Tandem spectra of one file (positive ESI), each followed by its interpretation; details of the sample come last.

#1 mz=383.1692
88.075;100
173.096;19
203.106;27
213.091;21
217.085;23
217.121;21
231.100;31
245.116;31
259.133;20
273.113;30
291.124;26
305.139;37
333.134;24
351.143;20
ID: Ion C19H27O8+, likely [M+H]+ of C19H26O8; structure open. RT = 7.8 min

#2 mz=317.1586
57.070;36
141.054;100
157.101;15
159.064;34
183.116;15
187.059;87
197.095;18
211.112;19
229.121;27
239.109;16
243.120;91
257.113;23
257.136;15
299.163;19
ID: Ion formula probably C15H25O7+. A better scan would help confirm this. RT = 8.3 min.
Annotated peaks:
  197.095: C14H13O+
  187.059: C8H11O5+
  183.116: C14H15+
  159.064: C7H11O4+
  157.101: C12H13+
  141.054: C7H9O3+
  57.070: C4H9+

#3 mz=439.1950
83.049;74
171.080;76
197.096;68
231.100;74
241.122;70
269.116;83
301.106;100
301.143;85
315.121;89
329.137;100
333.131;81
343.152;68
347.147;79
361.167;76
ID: Ion C22H31O9+, likely [M+H]+ of C22H30O9; structure open. RT = 8.1 min.
Annotated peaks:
  343.152: C20H23O5+ loss of C2H8O4
  329.137: C19H21O5+
  301.143: C18H21O4+
  241.122: C16H17O2+
  231.100: C14H15O3+
  197.096: C14H13O+
  171.080: C12H11O+
  83.049: C5H7O+

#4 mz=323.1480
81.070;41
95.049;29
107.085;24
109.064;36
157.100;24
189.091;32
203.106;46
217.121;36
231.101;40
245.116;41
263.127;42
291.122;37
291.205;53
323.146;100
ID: Ion formula probably C15H24NaO6+. RT = 8.3 min.
Annotated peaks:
  323.146: precursor
  263.127: C15H19O4+ loss of H5NaO2
  245.116: C15H17O3+ loss of H7NaO3
  231.101: C14H15O3+ loss of CH9NaO3
  217.121: C14H17O2+
  203.106: C13H15O2+
  189.091: C12H13O2+
  157.100: C12H13+
  109.064: C7H9O+
  107.085: C8H11+
  95.049: C6H7O+
  81.070: C6H9+

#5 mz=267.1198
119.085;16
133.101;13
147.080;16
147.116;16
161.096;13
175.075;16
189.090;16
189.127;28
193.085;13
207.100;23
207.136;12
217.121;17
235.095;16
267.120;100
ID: Ion formula probably C12H20NaO5+. RT = 8.0 min.
Annotated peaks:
  267.120: precursor
  207.100: C12H15O3+ loss of H5NaO2
  193.085: C11H13O3+ loss of CH7NaO2
  189.090: C12H13O2+ loss of H7NaO3
  175.075: C11H11O2+ loss of CH9NaO3
  161.096: C11H13O+
  147.116: C11H15+
  147.080: C10H11O+
  133.101: C10H13+
  119.085: C9H11+

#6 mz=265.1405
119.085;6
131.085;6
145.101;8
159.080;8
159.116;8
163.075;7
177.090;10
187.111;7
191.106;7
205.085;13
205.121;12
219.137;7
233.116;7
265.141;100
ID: No confident match or formula. RT = 8.1 min

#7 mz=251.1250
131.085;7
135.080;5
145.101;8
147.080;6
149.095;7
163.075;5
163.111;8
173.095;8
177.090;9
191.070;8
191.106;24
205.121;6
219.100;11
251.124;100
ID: Ion C12H20NaO4+, likely [M+Na]+ of C12H20O4; structure open. A better scan would help confirm this. RT = 8.1 min.
Annotated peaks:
  251.124: precursor
  191.106: C12H15O2+ loss of H5NaO2
  177.090: C11H13O2+ loss of CH7NaO2
  173.095: C12H13O+ loss of H7NaO3
  163.111: C11H15O+ loss of CH5NaO3
  163.075: C10H11O2+ loss of C2H9NaO2
  149.095: C10H13O+
  147.080: C10H11O+
  145.101: C11H13+
  135.080: C9H11O+
  131.085: C10H11+

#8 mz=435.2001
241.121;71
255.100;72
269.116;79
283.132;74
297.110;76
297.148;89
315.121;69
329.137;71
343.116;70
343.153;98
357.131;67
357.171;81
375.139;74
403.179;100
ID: Ion C23H31O8+, likely [M+H]+ of C23H30O8; structure open. RT = 8.3 min.
Annotated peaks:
  343.153: C20H23O5+ loss of C3H8O3
  329.137: C19H21O5+
  315.121: C18H19O5+
  297.148: C19H21O3+
  283.132: C18H19O3+
  269.116: C17H17O3+
  255.100: C16H15O3+
  241.121: C16H17O2+

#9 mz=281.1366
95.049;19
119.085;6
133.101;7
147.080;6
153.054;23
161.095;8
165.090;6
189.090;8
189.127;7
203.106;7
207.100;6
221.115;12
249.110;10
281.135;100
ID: Ion formula probably C13H22NaO5+. Another ion of the same compound would help confirm this. RT = 8.4 min.
Annotated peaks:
  281.135: precursor
  221.115: C11H18NaO3+ loss of C2H4O2
  203.106: C13H15O2+ loss of H7NaO3
  189.127: C13H17O+ loss of H5NaO4
  189.090: C12H13O2+ loss of CH9NaO3
  165.090: C10H13O2+
  161.095: C11H13O+
  153.054: C8H9O3+
  147.080: C10H11O+
  133.101: C10H13+
  119.085: C9H11+
  95.049: C6H7O+

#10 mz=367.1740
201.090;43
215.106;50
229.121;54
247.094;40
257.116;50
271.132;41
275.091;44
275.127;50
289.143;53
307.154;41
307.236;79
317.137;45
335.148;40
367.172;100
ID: Ion C19H27O7+, likely [M+H]+ of C19H26O7; structure open. RT = 8.0 min.
Annotated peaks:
  367.172: precursor
  335.148: C18H23O6+ loss of CH4O
  317.137: C18H21O5+ loss of CH6O2
  307.154: C17H23O5+ loss of C2H4O2
  289.143: C17H21O4+ loss of C2H6O3
  275.127: C16H19O4+ loss of C3H8O3
  271.132: C17H19O3+ loss of C2H8O4
  257.116: C16H17O3+
  229.121: C15H17O2+
  215.106: C14H15O2+
  201.090: C13H13O2+

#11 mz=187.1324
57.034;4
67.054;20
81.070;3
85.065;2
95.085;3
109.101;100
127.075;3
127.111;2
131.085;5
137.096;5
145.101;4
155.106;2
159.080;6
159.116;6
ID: Ion C10H19O3+, likely [M+H]+ of C10H18O3; structure open. RT = 8.3 min.
Annotated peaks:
  137.096: C9H13O+ loss of CH6O2
  109.101: C8H13+ loss of C2H6O3
  67.054: C5H7+
  57.034: C3H5O+

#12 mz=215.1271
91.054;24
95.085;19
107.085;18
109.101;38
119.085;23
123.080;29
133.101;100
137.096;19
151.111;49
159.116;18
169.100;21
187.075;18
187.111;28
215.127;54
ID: Tentatively the lipid FA 11:2;O2 (C11H18O4, [M+H]+). RT = 8.6 min.
Annotated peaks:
  215.127: precursor
  151.111: C10H15O+ loss of CH2O2 + H2O
  137.096: C9H13O+ loss of C2H6O3
  133.101: C10H13+ loss of CH6O4
  123.080: C8H11O+ loss of C3H8O3
  119.085: C9H11+ loss of C2H8O4
  109.101: C8H13+
  107.085: C8H11+
  95.085: C7H11+
  91.054: C7H7+

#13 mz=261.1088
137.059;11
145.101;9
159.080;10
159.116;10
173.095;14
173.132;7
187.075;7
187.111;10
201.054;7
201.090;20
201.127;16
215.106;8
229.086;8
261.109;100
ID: Ion formula probably C13H18NaO4+. RT = 8.2 min.
Annotated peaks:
  261.109: precursor
  201.090: C13H13O2+ loss of H5NaO2
  187.111: C13H15O+ loss of H3NaO3
  187.075: C12H11O2+ loss of CH7NaO2
  173.095: C12H13O+ loss of CH5NaO3
  159.116: C12H15+
  159.080: C11H11O+
  145.101: C11H13+
  137.059: C8H9O2+

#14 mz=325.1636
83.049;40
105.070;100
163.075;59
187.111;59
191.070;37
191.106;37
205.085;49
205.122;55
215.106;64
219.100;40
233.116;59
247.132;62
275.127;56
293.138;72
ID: Ion C17H25O6+, likely [M+H]+ of C17H24O6; structure open. RT = 8.2 min.
Annotated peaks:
  293.138: C16H21O5+ loss of CH4O
  275.127: C16H19O4+ loss of CH6O2
  247.132: C15H19O3+ loss of C2H6O3
  233.116: C14H17O3+ loss of C3H8O3
  219.100: C13H15O3+
  215.106: C14H15O2+
  205.122: C13H17O2+
  205.085: C12H13O3+
  191.106: C12H15O2+
  191.070: C11H11O3+
  187.111: C13H15O+
  163.075: C10H11O2+
  105.070: C8H9+
  83.049: C5H7O+

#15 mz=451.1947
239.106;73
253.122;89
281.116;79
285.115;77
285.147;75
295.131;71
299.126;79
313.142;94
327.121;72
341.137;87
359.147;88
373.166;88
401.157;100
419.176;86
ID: Ion formula C23H31O9+; adduct and structure open. RT = 8.0 min.
Annotated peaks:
  359.147: C20H23O6+ loss of C3H8O3
  341.137: C20H21O5+
  313.142: C19H21O4+
  299.126: C18H19O4+
  285.147: C18H21O3+
  253.122: C17H17O2+
  239.106: C16H15O2+

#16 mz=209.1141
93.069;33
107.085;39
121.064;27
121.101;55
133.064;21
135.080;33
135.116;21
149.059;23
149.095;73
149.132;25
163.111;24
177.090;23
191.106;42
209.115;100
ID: Ion C10H18NaO3+, likely [M+Na]+ of C10H18O3; structure open. RT = 8.3 min.
Annotated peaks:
  209.115: precursor
  149.095: C10H13O+ loss of H5NaO2
  135.116: C10H15+ loss of H3NaO3
  135.080: C9H11O+ loss of CH7NaO2
  121.101: C9H13+ loss of CH5NaO3
  121.064: C8H9O+ loss of C2H9NaO2
  107.085: C8H11+
  93.069: C7H9+

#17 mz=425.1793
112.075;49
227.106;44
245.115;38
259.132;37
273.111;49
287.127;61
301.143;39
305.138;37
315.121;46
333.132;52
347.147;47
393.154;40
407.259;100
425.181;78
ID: Ion C21H29O9+, likely [M+H]+ of C21H28O9; structure open. RT = 8.0 min.
Annotated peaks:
  425.181: precursor
  393.154: C20H25O8+ loss of CH4O
  347.147: C19H23O6+ loss of C2H6O3
  333.132: C18H21O6+ loss of C3H8O3
  315.121: C18H19O5+
  305.138: C17H21O5+
  301.143: C18H21O4+
  287.127: C17H19O4+
  273.111: C16H17O4+
  259.132: C16H19O3+
  227.106: C15H15O2+

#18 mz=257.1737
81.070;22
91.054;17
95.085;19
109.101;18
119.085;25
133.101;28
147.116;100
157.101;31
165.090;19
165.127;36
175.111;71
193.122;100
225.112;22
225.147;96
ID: Ion C14H25O4+, likely [M+H]+ of C14H24O4; structure open. RT = 8.6 min.
Annotated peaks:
  225.147: C13H21O3+ loss of CH4O
  193.122: C12H17O2+ loss of C2H8O2
  175.111: C12H15O+ loss of C2H10O3
  165.127: C11H17O+ loss of C3H8O3
  157.101: C12H13+
  147.116: C11H15+
  133.101: C10H13+
  119.085: C9H11+
  109.101: C8H13+
  95.085: C7H11+
  91.054: C7H7+
  81.070: C6H9+

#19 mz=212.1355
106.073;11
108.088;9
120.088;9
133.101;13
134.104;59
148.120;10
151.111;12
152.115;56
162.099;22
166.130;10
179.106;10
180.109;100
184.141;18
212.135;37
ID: Ion formula C12H19O3+; adduct and structure open. What was isolated is the M+1 isotope of that ion. RT = 8.1 min

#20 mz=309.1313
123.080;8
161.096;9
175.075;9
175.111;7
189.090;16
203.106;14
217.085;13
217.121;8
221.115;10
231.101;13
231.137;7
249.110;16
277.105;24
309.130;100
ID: Neutral losses: CH4O to 277.105, C2H4O2 to 249.110. Small ions: 123.080 C8H11O+. RT = 7.9 min

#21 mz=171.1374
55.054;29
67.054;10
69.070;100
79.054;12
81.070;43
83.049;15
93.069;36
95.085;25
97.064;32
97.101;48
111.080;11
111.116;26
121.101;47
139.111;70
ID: Tentatively the lipid FA 9:1 methyl ester (C10H18O2, [M+H]+). RT = 7.9 min.
Annotated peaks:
  139.111: C9H15O+ loss of CH4O
  121.101: C9H13+ loss of CH6O2
  111.116: C8H15+ loss of C2H4O2
  111.080: C7H11O+ loss of C3H8O
  97.101: C7H13+ loss of C3H6O2
  97.064: C6H9O+ loss of C4H10O
  95.085: C7H11+ loss of C3H8O2
  93.069: C7H9+ loss of C3H10O2
  83.049: C5H7O+ loss of C5H12O
  81.070: C6H9+ loss of C4H10O2
  79.054: C6H7+ loss of C4H12O2
  69.070: C5H9+
  67.054: C5H7+
  55.054: C4H7+

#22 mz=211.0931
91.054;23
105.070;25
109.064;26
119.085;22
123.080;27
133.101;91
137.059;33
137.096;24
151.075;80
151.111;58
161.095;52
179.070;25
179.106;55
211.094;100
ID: Ion C9H16NaO4+, likely [M+Na]+ of C9H16O4; structure open. RT = 7.8 min.
Annotated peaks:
  211.094: precursor
  151.075: C9H11O2+ loss of H5NaO2
  137.096: C9H13O+ loss of H3NaO3
  137.059: C8H9O2+ loss of CH7NaO2
  123.080: C8H11O+ loss of CH5NaO3
  119.085: C9H11+ loss of H5NaO4
  109.064: C7H9O+
  105.070: C8H9+
  91.054: C7H7+

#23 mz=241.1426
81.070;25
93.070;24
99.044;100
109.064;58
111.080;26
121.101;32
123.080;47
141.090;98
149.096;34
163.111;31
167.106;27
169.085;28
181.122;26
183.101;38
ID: Ion formula C13H21O4+; adduct and structure open. A better scan would help confirm this. RT = 8.1 min.
Annotated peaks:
  183.101: C10H15O3+ loss of C3H6O
  181.122: C11H17O2+ loss of C2H4O2
  169.085: C9H13O3+ loss of C4H8O
  167.106: C10H15O2+ loss of C3H6O2
  163.111: C11H15O+ loss of C2H6O3
  149.096: C10H13O+ loss of C3H8O3
  141.090: C8H13O2+
  123.080: C8H11O+
  121.101: C9H13+
  111.080: C7H11O+
  109.064: C7H9O+
  99.044: C5H7O2+
  93.070: C7H9+
  81.070: C6H9+

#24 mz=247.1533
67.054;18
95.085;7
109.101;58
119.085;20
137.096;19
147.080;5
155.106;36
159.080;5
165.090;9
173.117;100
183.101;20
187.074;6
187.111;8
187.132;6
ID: Tentatively dimethyl 2-hydroxydecanedioate, COC(=O)CCCCCCCC(O)C(=O)OC or a related isomer (C12H22O5, [M+H]+). RT = 8.2 min.
Annotated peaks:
  187.132: C10H19O3+ loss of C2H4O2
  183.101: C10H15O3+ loss of C2H8O2
  173.117: C9H17O3+ loss of C3H6O2
  165.090: C10H13O2+ loss of C2H10O3
  159.080: C11H11O+ loss of CH12O4
  155.106: C9H15O2+ loss of C3H8O3
  147.080: C10H11O+
  137.096: C9H13O+
  119.085: C9H11+
  109.101: C8H13+
  95.085: C7H11+
  67.054: C5H7+
Chance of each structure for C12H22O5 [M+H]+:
  24% dimethyl 2-hydroxydecanedioate, COC(=O)CCCCCCCC(O)C(=O)OC
  76% none of these

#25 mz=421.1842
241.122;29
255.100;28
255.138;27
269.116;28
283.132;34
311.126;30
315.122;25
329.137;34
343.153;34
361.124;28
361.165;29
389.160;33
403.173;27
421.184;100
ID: Ion C22H29O8+, likely [M+H]+ of C22H28O8; structure open. RT = 7.9 min.
Annotated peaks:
  421.184: precursor
  403.173: C22H27O7+ loss of H2O
  389.160: C21H25O7+ loss of CH4O
  343.153: C20H23O5+ loss of C2H6O3
  329.137: C19H21O5+ loss of C3H8O3
  315.122: C18H19O5+
  311.126: C19H19O4+
  283.132: C18H19O3+
  269.116: C17H17O3+
  255.138: C17H19O2+
  255.100: C16H15O3+
  241.122: C16H17O2+

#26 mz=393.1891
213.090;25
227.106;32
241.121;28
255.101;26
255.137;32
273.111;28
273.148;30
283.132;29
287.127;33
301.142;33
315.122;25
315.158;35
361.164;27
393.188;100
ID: Ion C21H29O7+, likely [M+H]+ of C21H28O7; structure open. RT = 8.6 min.
Annotated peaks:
  393.188: precursor
  361.164: C20H25O6+ loss of CH4O
  315.158: C19H23O4+ loss of C2H6O3
  315.122: C18H19O5+ loss of C3H10O2
  301.142: C18H21O4+ loss of C3H8O3
  287.127: C17H19O4+
  283.132: C18H19O3+
  273.148: C17H21O3+
  273.111: C16H17O4+
  255.137: C17H19O2+
  241.121: C16H17O2+
  227.106: C15H15O2+
  213.090: C14H13O2+

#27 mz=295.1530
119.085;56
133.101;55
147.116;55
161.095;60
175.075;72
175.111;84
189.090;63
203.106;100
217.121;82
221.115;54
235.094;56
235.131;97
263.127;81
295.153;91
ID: Ion C16H23O5+, likely [M+H]+ of C16H22O5; structure open. RT = 8.6 min.
Annotated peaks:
  295.153: precursor
  263.127: C15H19O4+ loss of CH4O
  217.121: C14H17O2+ loss of C2H6O3
  203.106: C13H15O2+ loss of C3H8O3
  189.090: C12H13O2+
  175.111: C12H15O+
  175.075: C11H11O2+
  161.095: C11H13O+
  147.116: C11H15+
  133.101: C10H13+
  119.085: C9H11+

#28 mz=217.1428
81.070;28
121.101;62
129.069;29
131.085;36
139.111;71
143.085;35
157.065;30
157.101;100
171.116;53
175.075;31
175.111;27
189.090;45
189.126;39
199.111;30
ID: Ion C11H21O4+, likely [M+H]+ of C11H20O4; structure open. RT = 8.5 min

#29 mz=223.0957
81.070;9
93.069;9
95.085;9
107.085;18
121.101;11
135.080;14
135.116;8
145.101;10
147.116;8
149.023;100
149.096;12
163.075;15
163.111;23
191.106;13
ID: Tentatively Diethyl phthalate, CCOC(=O)c1ccccc1C(=O)OCC or a related isomer (C12H14O4, [M+H]+). RT = 8.6 min.
Annotated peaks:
  163.075: C10H11O2+ loss of C2H4O2
  149.096: C10H13O+ loss of C2H2O3
  149.023: C8H5O3+ loss of C4H10O
  145.101: C11H13+ loss of CH2O4
  135.116: C10H15+ loss of C2O4
  135.080: C9H11O+ loss of C3H4O3
  121.101: C9H13+
  107.085: C8H11+
  95.085: C7H11+
  93.069: C7H9+
  81.070: C6H9+
Chance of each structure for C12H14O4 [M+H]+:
  23% Diethyl phthalate, CCOC(=O)c1ccccc1C(=O)OCC
  77% none of these

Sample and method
Source given for the study: environmental samples
This injection: material: algae extract 45% in marine DOM; method: laboratory 16; extract: PPL solid-phase extraction
Study: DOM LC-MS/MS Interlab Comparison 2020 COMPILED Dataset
